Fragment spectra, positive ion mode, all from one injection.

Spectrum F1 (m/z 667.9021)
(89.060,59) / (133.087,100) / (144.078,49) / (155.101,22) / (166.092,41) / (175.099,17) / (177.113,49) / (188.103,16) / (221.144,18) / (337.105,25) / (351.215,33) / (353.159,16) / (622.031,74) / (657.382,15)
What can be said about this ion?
Small ions: 89.060 C4H9O2+. Retention time: 250 s.

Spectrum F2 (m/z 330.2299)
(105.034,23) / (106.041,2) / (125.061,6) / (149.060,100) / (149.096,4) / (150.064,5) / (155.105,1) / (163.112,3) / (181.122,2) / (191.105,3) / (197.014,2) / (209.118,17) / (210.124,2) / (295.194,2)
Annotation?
Likely formula C17H28O5 ([M+NH4]+, ion C17H32NO5+). A better scan would help confirm this. Retention time: 260 s.
Peaks: 105.034 C7H5O+; 125.061 C7H9O2+; 149.060 C9H9O2+

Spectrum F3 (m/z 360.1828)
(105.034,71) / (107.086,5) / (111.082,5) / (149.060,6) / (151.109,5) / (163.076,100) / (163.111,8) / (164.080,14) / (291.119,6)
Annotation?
Tentatively Di(propylene glycol) dibenzoate, CC(COCC(C)OC(=O)c1ccccc1)OC(=O)c1ccccc1 (C20H22O5, [M+NH4]+). Class: Benzene and substituted derivatives. Retention time: 263 s.
Peaks: 105.034 C7H5O+; 107.086 C8H11+; 111.082 C7H11O+; 149.060 C9H9O2+; 163.076 C10H11O2+; 163.111 C11H15O+
Possible structures for C20H22O5 [M+NH4]+ (probability): Di(propylene glycol) dibenzoate, CC(COCC(C)OC(=O)c1ccccc1)OC(=O)c1ccccc1 0.62; 2-(2-benzoyloxypropoxy)propyl benzoate, CC(COC(=O)c1ccccc1)OCC(C)OC(=O)c1ccccc1 0.14; 2-(1-benzoyloxypropan-2-yloxy)propyl benzoate, CC(COC(=O)c1ccccc1)OC(C)COC(=O)c1ccccc1 0.06; 3-(3-benzoyloxypropoxy)propyl benzoate, O=C(OCCCOCCCOC(=O)c1ccccc1)c1ccccc1 0.04; something else 0.14

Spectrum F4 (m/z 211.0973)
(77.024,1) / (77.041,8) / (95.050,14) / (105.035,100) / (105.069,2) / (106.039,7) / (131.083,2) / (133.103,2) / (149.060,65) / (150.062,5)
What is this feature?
Likely 2-(2-Hydroxyethoxy)ethyl benzoate, O=C(OCCOCCO)c1ccccc1 (C11H14O4, [M+H]+). Class: Benzene and substituted derivatives. Retention time: 265 s.
Peaks: 95.050 C6H7O+; 105.035 C7H5O+ benzoyl; 149.060 C9H9O2+ (*CCOC(=O)c1ccccc1)
Possible structures for C11H14O4 [M+H]+ (probability): 2-(2-Hydroxyethoxy)ethyl benzoate, O=C(OCCOCCO)c1ccccc1 0.75; something else 0.25

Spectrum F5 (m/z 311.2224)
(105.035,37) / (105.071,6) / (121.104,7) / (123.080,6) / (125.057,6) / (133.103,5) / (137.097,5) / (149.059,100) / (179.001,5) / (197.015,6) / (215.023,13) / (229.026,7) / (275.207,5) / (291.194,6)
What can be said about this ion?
The ion is C18H31O4+. A better scan would help confirm this. Retention time: 265 s.
Peaks: 105.035 C7H5O+; 105.071 C8H9+; 123.080 C8H11O+; 133.103 C10H13+; 137.097 C9H13O+; 149.059 C9H9O2+

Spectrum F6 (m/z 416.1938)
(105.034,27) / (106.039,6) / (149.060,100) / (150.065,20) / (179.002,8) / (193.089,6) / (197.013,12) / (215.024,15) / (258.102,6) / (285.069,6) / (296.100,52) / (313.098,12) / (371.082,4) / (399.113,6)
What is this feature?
Best ion formula, uncertain: C19H30NO9+. Retention time: 270 s.
Peaks: 105.034 C7H5O+; 149.060 C9H9O2+; 296.100 C10H18NO9+

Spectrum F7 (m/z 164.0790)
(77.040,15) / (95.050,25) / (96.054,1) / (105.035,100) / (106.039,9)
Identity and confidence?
The ion is C10H11O2+. The selected precursor is its M+1 isotope peak. Retention time: 271 s.

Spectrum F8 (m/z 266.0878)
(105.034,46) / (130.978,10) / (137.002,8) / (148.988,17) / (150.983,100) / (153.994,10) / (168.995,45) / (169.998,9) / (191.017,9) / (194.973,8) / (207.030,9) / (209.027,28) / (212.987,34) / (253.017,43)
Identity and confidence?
Tentative formulas, best first: C13H16NO3S+ 0.09. Retention time: 277 s.

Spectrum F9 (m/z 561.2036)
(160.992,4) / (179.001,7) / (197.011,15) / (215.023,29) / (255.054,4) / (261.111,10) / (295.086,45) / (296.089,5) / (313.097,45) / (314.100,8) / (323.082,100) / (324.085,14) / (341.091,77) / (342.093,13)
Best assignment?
Tentative formulas, best first: C34H29N2O6+ 0.34. Retention time: 279 s.

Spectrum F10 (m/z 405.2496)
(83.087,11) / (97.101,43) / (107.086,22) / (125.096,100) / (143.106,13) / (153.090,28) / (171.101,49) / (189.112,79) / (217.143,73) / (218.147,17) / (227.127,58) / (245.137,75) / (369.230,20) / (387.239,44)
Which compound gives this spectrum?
Best ion formula, uncertain: C20H37O8+. Retention time: 281 s.
Peaks: 83.087 C6H11+; 97.101 C7H13+; 107.086 C8H11+; 125.096 C8H13O+; 143.106 C8H15O2+; 153.090 C9H13O2+; 171.101 C9H15O3+; 189.112 C9H17O4+; 217.143 C11H21O4+; 227.127 C12H19O4+; 245.137 C12H21O5+; 369.230 C20H33O6+ (loss of 2 H2O); 387.239 C20H35O7+ (loss of H2O)

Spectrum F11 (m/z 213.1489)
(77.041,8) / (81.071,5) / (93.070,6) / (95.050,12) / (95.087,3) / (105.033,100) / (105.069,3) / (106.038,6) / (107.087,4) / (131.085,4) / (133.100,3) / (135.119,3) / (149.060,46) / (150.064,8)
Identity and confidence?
The ion is C12H21O3+. A better scan would help confirm this. Retention time: 282 s.
Peaks: 81.071 C6H9+; 93.070 C7H9+; 95.050 C6H7O+; 105.033 C7H5O+; 107.087 C8H11+

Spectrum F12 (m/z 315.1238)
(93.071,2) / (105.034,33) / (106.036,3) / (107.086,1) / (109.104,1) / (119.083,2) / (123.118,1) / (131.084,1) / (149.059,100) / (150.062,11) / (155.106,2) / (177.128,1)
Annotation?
Tentatively Diethylene glycol dibenzoate, O=C(OCCOCCOC(=O)c1ccccc1)c1ccccc1 (C18H18O5, [M+H]+). Retention time: 285 s.
Peaks: 105.034 C7H5O+; 149.059 C9H9O2+
Possible structures for C18H18O5 [M+H]+ (probability): Diethylene glycol dibenzoate, O=C(OCCOCCOC(=O)c1ccccc1)c1ccccc1 0.56; something else 0.44

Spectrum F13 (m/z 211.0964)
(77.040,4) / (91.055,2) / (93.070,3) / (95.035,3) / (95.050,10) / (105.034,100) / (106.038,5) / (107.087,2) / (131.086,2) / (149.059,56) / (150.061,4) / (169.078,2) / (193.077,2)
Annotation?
Likely 2-(2-Hydroxyethoxy)ethyl benzoate, O=C(OCCOCCO)c1ccccc1 (C11H14O4, [M+H]+). Class: Benzene and substituted derivatives. Retention time: 285 s.
Peaks: 95.050 C6H7O+; 105.034 C7H5O+ benzoyl; 149.059 C9H9O2+ (*CCOC(=O)c1ccccc1)
Possible structures for C11H14O4 [M+H]+ (probability): 2-(2-Hydroxyethoxy)ethyl benzoate, O=C(OCCOCCO)c1ccccc1 0.75; something else 0.25

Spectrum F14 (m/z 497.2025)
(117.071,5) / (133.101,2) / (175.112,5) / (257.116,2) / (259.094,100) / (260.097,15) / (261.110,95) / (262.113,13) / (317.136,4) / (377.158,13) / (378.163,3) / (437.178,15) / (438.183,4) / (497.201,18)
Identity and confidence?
Likely formula C22H34O11 ([M+Na]+, ion C22H34NaO11+). A better scan would help confirm this. Retention time: 286 s.
Peaks: 117.071 C9H9+; 175.112 C12H15O+; 317.136 C16H22NaO5+; 437.178 C20H30NaO9+ (loss of C2H4O2); 497.201 precursor

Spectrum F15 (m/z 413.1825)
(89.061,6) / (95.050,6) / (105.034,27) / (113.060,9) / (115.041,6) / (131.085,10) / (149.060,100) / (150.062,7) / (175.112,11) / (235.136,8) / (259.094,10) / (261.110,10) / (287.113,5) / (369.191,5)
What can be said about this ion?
Best ion formula, uncertain: C20H29O9+. Retention time: 287 s.
Peaks: 89.061 C4H9O2+; 95.050 C6H7O+; 105.034 C7H5O+; 113.060 C6H9O2+; 131.085 C10H11+; 149.060 C9H9O2+; 175.112 C12H15O+; 235.136 C14H19O3+; 261.110 C15H17O4+; 287.113 C13H19O7+; 369.191 C19H29O7+ (loss of CO2)

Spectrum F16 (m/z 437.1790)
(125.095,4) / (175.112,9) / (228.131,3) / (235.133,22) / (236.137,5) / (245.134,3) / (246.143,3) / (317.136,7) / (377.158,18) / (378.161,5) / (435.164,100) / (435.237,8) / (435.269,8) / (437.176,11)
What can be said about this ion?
Likely formula C20H30O9 ([M+Na]+, ion C20H30NaO9+). Retention time: 288 s.

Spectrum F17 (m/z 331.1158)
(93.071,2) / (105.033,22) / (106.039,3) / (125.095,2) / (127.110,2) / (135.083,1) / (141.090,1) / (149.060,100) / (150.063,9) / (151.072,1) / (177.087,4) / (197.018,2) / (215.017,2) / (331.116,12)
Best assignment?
Likely formula C16H20O6 ([M+Na]+, ion C16H20NaO6+). Retention time: 288 s.
Peaks: 105.033 C7H5O+; 149.060 C9H9O2+; 331.116 precursor
Possible structures for C16H20O6 [M+Na]+ (probability): 2-[2-(2-prop-2-enoyloxyethoxy)ethoxy]ethyl benzoate, C=CC(=O)OCCOCCOCCOC(=O)c1ccccc1 0.09; CCOC(=O)CC1(C2(c3ccccc3)OCCO2)OCCO1 0.08; something else 0.83

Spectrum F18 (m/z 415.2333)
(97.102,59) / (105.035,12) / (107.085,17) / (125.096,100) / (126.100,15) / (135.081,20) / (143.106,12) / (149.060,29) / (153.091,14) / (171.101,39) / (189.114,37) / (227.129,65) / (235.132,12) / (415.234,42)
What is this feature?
Best ion formula, uncertain: C21H35O8+. Retention time: 292 s.
Peaks: 97.102 C7H13+; 105.035 C7H5O+; 107.085 C8H11+; 125.096 C8H13O+; 135.081 C9H11O+; 143.106 C8H15O2+; 149.060 C9H9O2+; 153.091 C9H13O2+; 171.101 C9H15O3+; 189.114 C9H17O4+; 227.129 C12H19O4+; 235.132 C14H19O3+; 415.234 precursor

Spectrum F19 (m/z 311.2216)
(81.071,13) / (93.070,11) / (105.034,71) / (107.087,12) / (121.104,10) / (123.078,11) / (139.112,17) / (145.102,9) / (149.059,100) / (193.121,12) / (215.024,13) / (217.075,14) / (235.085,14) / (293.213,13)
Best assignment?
Likely formula C18H30O4 ([M+H]+, ion C18H31O4+). Retention time: 297 s.
Peaks: 81.071 C6H9+; 93.070 C7H9+; 105.034 C7H5O+; 107.087 C8H11+; 139.112 C9H15O+; 145.102 C11H13+; 149.059 C9H9O2+; 193.121 C12H17O2+; 293.213 C18H29O3+ (loss of H2O)

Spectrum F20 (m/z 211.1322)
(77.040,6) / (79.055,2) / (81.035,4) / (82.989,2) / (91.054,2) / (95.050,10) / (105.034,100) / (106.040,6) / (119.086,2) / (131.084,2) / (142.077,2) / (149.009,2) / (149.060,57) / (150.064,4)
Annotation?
Likely formula C12H18O3 ([M+H]+, ion C12H19O3+). Retention time: 299 s.
Peaks: 77.040 C6H5+; 81.035 C5H5O+; 95.050 C6H7O+; 105.034 C7H5O+; 149.060 C9H9O2+ (loss of C3H10O)

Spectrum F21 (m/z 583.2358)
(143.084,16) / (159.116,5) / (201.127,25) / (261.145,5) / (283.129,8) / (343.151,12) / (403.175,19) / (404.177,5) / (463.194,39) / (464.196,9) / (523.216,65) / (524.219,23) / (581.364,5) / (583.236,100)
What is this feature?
Best ion formula, uncertain: C26H40NaO13+. Retention time: 301 s.
Peaks: 261.145 C14H22NaO3+; 283.129 C16H20NaO3+; 343.151 C18H24NaO5+; 403.175 C20H28NaO7+; 523.216 C24H36NaO11+ (loss of C2H4O2); 583.236 precursor

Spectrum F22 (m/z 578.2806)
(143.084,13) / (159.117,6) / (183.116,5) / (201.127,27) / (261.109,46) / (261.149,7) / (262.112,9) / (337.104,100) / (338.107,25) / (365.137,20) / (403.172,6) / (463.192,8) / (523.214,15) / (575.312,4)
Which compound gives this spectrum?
Best ion formula, uncertain: C26H44NO13+. A better scan would help confirm this. Retention time: 303 s.
Peaks: 143.084 C11H11+; 159.117 C12H15+; 183.116 C14H15+; 201.127 C14H17O+; 261.149 C16H21O3+; 463.192 C24H31O9+

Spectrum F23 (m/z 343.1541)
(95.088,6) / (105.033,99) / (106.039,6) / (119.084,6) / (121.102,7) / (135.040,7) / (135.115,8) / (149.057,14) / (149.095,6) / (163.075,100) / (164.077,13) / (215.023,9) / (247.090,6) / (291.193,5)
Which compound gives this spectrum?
Tentatively Di(propylene glycol) dibenzoate, CC(COCC(C)OC(=O)c1ccccc1)OC(=O)c1ccccc1 (C20H22O5, [M+H]+). Class: Benzene and substituted derivatives. Retention time: 303 s.
Peaks: 105.033 C7H5O+; 119.084 C9H11+; 121.102 C9H13+; 149.095 C10H13O+; 163.075 C10H11O2+
Possible structures for C20H22O5 [M+H]+ (probability): Di(propylene glycol) dibenzoate, CC(COCC(C)OC(=O)c1ccccc1)OC(=O)c1ccccc1 0.59; 2-(2-benzoyloxypropoxy)propyl benzoate, CC(COC(=O)c1ccccc1)OCC(C)OC(=O)c1ccccc1 0.11; 3-(3-benzoyloxypropoxy)propyl benzoate, O=C(OCCCOCCCOC(=O)c1ccccc1)c1ccccc1 0.10; 2-(1-benzoyloxypropan-2-yloxy)propyl benzoate, CC(COC(=O)c1ccccc1)OC(C)COC(=O)c1ccccc1 0.09; something else 0.11

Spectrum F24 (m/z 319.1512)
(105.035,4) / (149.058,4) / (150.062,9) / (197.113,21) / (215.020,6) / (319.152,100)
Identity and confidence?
Likely formula C16H24O5 ([M+Na]+, ion C16H24NaO5+). Class: Benzene and substituted derivatives. A better scan would help confirm this. Retention time: 304 s.
Peaks: 105.035 C7H5O+; 149.058 C7H10NaO2+; 197.113 C9H18NaO3+; 319.152 precursor
Possible structures for C16H24O5 [M+Na]+ (probability): 2-[2-(2-propoxyethoxy)ethoxy]ethyl benzoate, CCCOCCOCCOCCOC(=O)c1ccccc1 (in silico) 0.11; 2-[2-(2-propan-2-yloxyethoxy)ethoxy]ethyl benzoate, CC(C)OCCOCCOCCOC(=O)c1ccccc1 0.10; something else 0.79

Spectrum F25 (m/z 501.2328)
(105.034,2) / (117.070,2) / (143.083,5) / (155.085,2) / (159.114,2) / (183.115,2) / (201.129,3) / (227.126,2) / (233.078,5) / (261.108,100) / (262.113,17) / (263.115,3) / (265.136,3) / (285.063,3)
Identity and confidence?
Best ion formula, uncertain: C24H37O11+. Another ion of the same compound would help confirm this. Some main peaks are unassigned, so the spectrum may be mixed. Retention time: 306 s.

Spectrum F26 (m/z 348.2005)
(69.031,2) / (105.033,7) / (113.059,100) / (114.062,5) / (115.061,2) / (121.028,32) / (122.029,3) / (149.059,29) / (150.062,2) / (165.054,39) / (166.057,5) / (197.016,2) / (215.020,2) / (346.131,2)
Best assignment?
Likely Tetraethylene glycol dimethacrylate, C=C(C)C(=O)OCCOCCOCCOCCOC(=O)C(=C)C (C16H26O7, [M+NH4]+). Retention time: 309 s.
Peaks: 105.033 C7H5O+; 113.059 C6H9O2+ (*CCOC(=O)C(=C)C); 121.028 C7H5O2+; 149.059 C9H9O2+; 165.054 C9H9O3+
Possible structures for C16H26O7 [M+NH4]+ (probability): Tetraethylene glycol dimethacrylate, C=C(C)C(=O)OCCOCCOCCOCCOC(=O)C(=C)C 0.76; something else 0.24

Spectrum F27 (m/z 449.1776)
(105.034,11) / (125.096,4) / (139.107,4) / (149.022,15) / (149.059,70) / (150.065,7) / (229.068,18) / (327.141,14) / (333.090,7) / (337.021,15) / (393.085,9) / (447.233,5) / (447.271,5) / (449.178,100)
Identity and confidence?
Best ion formula, uncertain: C21H30NaO9+. A better scan would help confirm this. Retention time: 309 s.
Peaks: 105.034 C7H5O+; 125.096 C8H13O+; 229.068 C8H14NaO6+; 449.178 precursor

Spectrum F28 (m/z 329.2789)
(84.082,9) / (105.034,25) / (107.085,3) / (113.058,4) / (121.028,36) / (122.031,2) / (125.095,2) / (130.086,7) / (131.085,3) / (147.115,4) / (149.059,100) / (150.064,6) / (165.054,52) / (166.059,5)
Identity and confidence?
Likely formula C18H36N2O3 ([M+H]+, ion C18H37N2O3+). Class: Carboxylic acids and derivatives. Retention time: 312 s.
Peaks: 84.082 C5H10N+; 105.034 C7H5O+; 121.028 C7H5O2+; 130.086 C6H12NO2+; 149.059 C9H9O2+
Possible structures for C18H36N2O3 [M+H]+ (probability): Lauroyl Lysine, CCCCCCCCCCCC(=O)NCCCCC(N)C(=O)O 0.09; Lys-C12:0, CCCCCCCCCCCC(=O)NC(CCCCN)C(=O)O 0.07; something else 0.84

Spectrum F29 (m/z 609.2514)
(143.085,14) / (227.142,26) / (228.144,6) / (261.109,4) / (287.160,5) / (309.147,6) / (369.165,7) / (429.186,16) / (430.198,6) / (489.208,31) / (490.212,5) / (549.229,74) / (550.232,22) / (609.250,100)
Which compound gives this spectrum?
Likely formula C28H42O13 ([M+Na]+, ion C28H42NaO13+). A better scan would help confirm this. Retention time: 315 s.
Peaks: 261.109 C13H18NaO4+; 287.160 C16H24NaO3+; 369.165 C20H26NaO5+; 429.186 C22H30NaO7+; 549.229 C26H38NaO11+ (loss of C2H4O2); 609.250 precursor

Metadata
Species: Homo sapiens
Instrument: maXis
Preparation in this study: Samples extracted with ethanol; C18 reversed-phase UPLC on a Bruker maXis Impact QTOF, positive polarity LC-MS/MS.
Clinical group: healthy late preterm infant
Method: C18 RP-UPLC maXis Impact positive mode
Material: skin swab
